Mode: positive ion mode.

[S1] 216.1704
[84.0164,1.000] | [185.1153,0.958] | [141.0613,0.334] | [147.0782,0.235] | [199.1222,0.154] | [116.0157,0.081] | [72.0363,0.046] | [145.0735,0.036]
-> The ion is C10H22N3O2+. A better scan would help confirm this. Much of the strong signal is not assigned to this ion. RT = 3.9 min

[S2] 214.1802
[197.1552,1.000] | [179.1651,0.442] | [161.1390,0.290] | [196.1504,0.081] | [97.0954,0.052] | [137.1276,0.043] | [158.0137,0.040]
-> Ion formula probably C12H24NO2+. RT = 5.3 min

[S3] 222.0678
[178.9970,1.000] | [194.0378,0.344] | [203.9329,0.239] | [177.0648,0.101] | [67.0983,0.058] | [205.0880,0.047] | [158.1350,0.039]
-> The ion is C12H13ClNO+. A better scan would help confirm this. Much of the strong signal is not assigned to this ion. RT = 3.8 min

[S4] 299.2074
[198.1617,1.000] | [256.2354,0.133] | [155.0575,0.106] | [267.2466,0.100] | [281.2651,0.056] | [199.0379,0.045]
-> Tentative formulas, best first: C14H27N4O3+, score 0.13. RT = 3.8 min

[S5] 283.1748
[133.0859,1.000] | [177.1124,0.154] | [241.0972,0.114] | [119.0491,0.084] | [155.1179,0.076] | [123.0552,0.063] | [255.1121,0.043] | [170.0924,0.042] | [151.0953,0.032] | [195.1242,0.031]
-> Tentative formulas, best first: C12H27O7+, score 0.17; C13H23N4O3+, score 0.10. Low-mass fragments fit 155.1179 C8H15N2O+, 133.0859 C6H13O3+, 123.0552 C6H7N2O+. RT = 3.8 min

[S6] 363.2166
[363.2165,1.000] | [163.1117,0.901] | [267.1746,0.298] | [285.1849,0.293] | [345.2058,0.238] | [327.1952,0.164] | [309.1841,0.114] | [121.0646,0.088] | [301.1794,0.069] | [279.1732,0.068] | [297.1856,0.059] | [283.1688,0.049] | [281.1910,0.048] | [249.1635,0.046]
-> Likely formula C21H30O5 ([M+H]+, ion C21H31O5+). RT = 4.2 min.
Candidates for C21H30O5 [M+H]+, with the chance of each: CC12CCC(=O)C=C1CCC1C2C(=O)CC2(C)C1CCC2(O)C(O)CO, p=0.16; CC(=O)C1C(O)C(O)C2C3CCC4=CC(=O)CCC4(C)C3C(O)CC12C, p=0.03; CC12CCC(=O)C=C1CCC1C2C(=O)CC2(C)C(C(O)CO)CCC12O, p=0.03; other, p=0.78
Peak formulas, by exact mass: 121.0646: C8H9O+; 163.1117: C11H15O+; 249.1635: C19H21+; 267.1746: C19H23O+; 279.1732: C20H23O+; 281.1910: C20H25O+; 283.1688: C19H23O2+; 285.1849: C19H25O2+; 297.1856: C20H25O2+; 301.1794: C19H25O3+; 309.1841: C21H25O2+; 327.1952: C21H27O3+; 345.2058: C21H29O4+; 363.2165: C21H31O5+ (precursor)

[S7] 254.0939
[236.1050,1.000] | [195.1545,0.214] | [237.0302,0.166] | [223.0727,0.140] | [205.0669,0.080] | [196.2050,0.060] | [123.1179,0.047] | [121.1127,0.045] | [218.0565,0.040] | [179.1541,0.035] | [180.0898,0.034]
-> The ion is C13H17ClNO2+. A better scan would help confirm this. Much of the strong signal is not assigned to this ion. RT = 4.1 min

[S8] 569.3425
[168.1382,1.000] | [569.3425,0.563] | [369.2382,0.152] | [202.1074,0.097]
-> Tentative formulas, best first: C29H49N2O9+, score 0.31. RT = 4.2 min

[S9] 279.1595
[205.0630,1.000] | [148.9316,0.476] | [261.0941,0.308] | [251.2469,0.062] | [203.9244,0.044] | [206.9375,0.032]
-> Ion formula probably C16H23O4+. A better scan would help confirm this. Much of the strong signal is not assigned to this ion. RT = 3.5 min

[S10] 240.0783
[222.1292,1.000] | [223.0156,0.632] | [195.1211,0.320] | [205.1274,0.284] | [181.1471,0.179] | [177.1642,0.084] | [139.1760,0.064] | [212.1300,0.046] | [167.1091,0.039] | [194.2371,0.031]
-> The ion is C12H15ClNO2+. A better scan would help confirm this. Much of the strong signal is not assigned to this ion. RT = 4.8 min

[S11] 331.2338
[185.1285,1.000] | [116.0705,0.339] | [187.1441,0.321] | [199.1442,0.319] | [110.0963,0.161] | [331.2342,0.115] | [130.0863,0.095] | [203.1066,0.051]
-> Tentative formulas, best first: C15H31N4O4+, score 0.74. The first would be C15H30N4O4 as [M+H]+. Under C15H31N4O4+: fragment formulas: 199.1442 C10H19N2O2+, 187.1441 C9H19N2O2+, 185.1285 C9H17N2O2+, 130.0863 C6H12NO2+, 116.0705 C5H10NO2+, 110.0963 C7H12N+. RT = 4.0 min

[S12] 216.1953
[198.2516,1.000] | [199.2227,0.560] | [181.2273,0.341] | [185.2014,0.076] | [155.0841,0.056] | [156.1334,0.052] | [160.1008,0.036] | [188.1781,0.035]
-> Ion formula probably C12H26NO2+. Much of the strong signal is not assigned to this ion. RT = 5.0 min

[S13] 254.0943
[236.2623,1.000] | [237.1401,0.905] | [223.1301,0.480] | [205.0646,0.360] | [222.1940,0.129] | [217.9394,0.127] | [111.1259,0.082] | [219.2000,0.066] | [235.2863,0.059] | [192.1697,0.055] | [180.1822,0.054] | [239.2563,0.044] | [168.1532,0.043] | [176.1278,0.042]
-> The ion is C13H17ClNO2+. A better scan would help confirm this. Much of the strong signal is not assigned to this ion. RT = 5.2 min

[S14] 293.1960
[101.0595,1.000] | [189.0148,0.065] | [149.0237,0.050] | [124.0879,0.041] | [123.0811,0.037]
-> Likely formula C14H28O6 ([M+H]+, ion C14H29O6+). A better scan would help confirm this. RT = 5.2 min.
Peak formulas, by exact mass: 101.0595: C5H9O2+

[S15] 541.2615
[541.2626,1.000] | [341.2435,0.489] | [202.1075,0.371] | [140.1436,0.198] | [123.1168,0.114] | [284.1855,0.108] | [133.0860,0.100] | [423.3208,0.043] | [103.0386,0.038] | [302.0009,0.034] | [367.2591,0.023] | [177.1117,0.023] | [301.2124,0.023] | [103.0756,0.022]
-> Low-mass fragments fit 140.1436 C9H18N+, 133.0860 C6H13O3+, 123.1168 C9H15+, 103.0386 C4H7O3+. RT = 3.8 min

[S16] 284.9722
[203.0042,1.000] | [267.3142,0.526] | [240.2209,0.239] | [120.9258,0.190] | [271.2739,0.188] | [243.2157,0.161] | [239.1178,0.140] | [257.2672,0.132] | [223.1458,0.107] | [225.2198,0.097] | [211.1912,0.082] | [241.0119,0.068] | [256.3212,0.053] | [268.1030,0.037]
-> Likely inorganic or metal-containing ion. A better scan would help confirm this. RT = 3.4 min

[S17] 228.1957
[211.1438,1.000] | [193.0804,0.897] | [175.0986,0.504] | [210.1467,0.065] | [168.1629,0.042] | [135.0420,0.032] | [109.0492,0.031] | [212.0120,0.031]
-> The ion is C13H26NO2+. A better scan would help confirm this. Much of the strong signal is not assigned to this ion. RT = 5.6 min

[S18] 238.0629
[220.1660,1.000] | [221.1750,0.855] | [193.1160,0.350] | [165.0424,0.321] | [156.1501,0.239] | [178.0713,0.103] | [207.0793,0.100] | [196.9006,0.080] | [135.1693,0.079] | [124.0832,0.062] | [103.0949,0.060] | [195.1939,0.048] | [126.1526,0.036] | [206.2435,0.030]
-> The ion is C12H13ClNO2+. A better scan would help confirm this. Much of the strong signal is not assigned to this ion. RT = 5.0 min

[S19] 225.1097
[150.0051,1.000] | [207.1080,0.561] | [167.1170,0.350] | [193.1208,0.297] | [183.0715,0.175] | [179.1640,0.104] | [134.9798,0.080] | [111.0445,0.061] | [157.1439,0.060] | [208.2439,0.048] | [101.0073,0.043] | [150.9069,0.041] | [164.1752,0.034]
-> Low-mass fragments fit 157.1439 C7H17N4+. RT = 5.2 min

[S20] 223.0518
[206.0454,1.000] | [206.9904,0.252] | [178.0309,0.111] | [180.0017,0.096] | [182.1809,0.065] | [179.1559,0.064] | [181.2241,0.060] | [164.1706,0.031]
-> The ion is C12H12ClO2+. A better scan would help confirm this. Much of the strong signal is not assigned to this ion. RT = 4.2 min

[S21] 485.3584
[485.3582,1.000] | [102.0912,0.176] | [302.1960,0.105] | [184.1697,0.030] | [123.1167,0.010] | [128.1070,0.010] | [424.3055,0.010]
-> Likely CC1(C)CC(OC(=O)CCC(=O)OC2CC(C)(C)N(CCO)C(C)(C)C2)CC(C)(C)N1CCO (C26H48N2O6, [M+H]+). Class: Piperidines. RT = 5.3 min.
Candidates for C26H48N2O6 [M+H]+, with the chance of each: CC1(C)CC(OC(=O)CCC(=O)OC2CC(C)(C)N(CCO)C(C)(C)C2)CC(C)(C)N1CCO, p=0.71; CCON1C(C)(C)CC(OC(=O)CCC(=O)OC2CC(C)(C)N(OCC)C(C)(C)C2)CC1(C)C, p=0.04; other, p=0.25
Peak formulas, by exact mass: 102.0912: C5H12NO+; 123.1167: C9H15+; 128.1070: C7H14NO+; 184.1697: C11H22NO+; 302.1960: C15H28NO5+; 424.3055: C24H42NO5+; 485.3582: C26H49N2O6+ (precursor)

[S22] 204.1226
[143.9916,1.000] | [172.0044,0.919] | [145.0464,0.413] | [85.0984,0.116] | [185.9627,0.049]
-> Ion formula probably C9H18NO4+. Much of the strong signal is not assigned to this ion. RT = 2.9 min

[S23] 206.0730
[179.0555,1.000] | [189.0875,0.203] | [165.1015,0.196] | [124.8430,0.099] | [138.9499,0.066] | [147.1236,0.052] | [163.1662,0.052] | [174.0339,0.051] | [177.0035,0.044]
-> The ion is C12H13ClN+. A better scan would help confirm this. Much of the strong signal is not assigned to this ion. RT = 5.8 min

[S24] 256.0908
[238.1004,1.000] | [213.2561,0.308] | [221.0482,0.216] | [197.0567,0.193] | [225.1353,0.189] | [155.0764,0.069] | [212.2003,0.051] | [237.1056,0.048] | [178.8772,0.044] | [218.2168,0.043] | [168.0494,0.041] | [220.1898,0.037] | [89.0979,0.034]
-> Ion formula probably C13H17ClNO2+. The selected precursor is its M+2 isotope peak. RT = 4.1 min

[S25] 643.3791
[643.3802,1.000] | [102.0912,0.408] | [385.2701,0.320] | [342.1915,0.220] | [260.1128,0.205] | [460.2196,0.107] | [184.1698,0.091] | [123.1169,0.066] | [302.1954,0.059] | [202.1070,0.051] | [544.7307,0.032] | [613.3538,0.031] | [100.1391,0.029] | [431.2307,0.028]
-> Tentative formulas, best first: C32H55N2O11+, score 0.17. Low-mass fragments fit 123.1169 C9H15+. RT = 4.5 min

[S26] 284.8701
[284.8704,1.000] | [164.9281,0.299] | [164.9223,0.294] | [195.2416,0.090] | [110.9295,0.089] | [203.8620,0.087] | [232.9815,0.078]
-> Likely inorganic or metal-containing ion. RT = 1.1 min

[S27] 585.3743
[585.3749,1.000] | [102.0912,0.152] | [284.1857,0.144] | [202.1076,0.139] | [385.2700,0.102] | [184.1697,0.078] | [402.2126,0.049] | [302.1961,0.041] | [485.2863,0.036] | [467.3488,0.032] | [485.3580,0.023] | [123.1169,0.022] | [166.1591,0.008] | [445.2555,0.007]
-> Likely formula C30H52N2O9 ([M+H]+, ion C30H53N2O9+). RT = 3.9 min.
Peak formulas, by exact mass: 102.0912: C5H12NO+; 123.1169: C9H15+; 166.1591: C11H20N+; 184.1697: C11H22NO+; 202.1076: C9H16NO4+; 284.1857: C15H26NO4+; 302.1961: C15H28NO5+; 385.2700: C20H37N2O5+; 402.2126: C19H32NO8+; 445.2555: C21H37N2O8+; 467.3488: C26H47N2O5+; 485.2863: C24H41N2O8+; 485.3580: C26H49N2O6+; 585.3749: C30H53N2O9+ (precursor)

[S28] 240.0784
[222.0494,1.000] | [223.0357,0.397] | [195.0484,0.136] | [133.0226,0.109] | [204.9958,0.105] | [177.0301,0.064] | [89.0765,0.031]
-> The ion is C12H15ClNO2+. A better scan would help confirm this. Much of the strong signal is not assigned to this ion. RT = 3.7 min

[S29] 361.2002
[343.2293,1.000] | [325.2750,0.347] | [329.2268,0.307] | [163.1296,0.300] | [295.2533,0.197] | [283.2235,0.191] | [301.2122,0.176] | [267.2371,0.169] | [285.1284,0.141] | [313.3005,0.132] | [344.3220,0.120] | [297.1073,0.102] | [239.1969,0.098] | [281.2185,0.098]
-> Ion formula probably C21H29O5+. Much of the strong signal is not assigned to this ion. RT = 4.6 min

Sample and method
Organism: Papio anubis
MS platform: LTQ Orbitrap Velos (Thermo Scientific)
Study design: Study of how moderate maternal nutrient restriction causing intrauterine growth restriction affects fetal baboon cardiac tissue. Lipidomics of fetal heart tissue was done, with fetuses from control-fed or 70% diet-restricted mothers.
Material: fetal cardiac tissue
Title: MetaboLights MTBLS426 - GNPS Sexual dimorphism in the fetal cardiac response to maternal nutrient restriction.
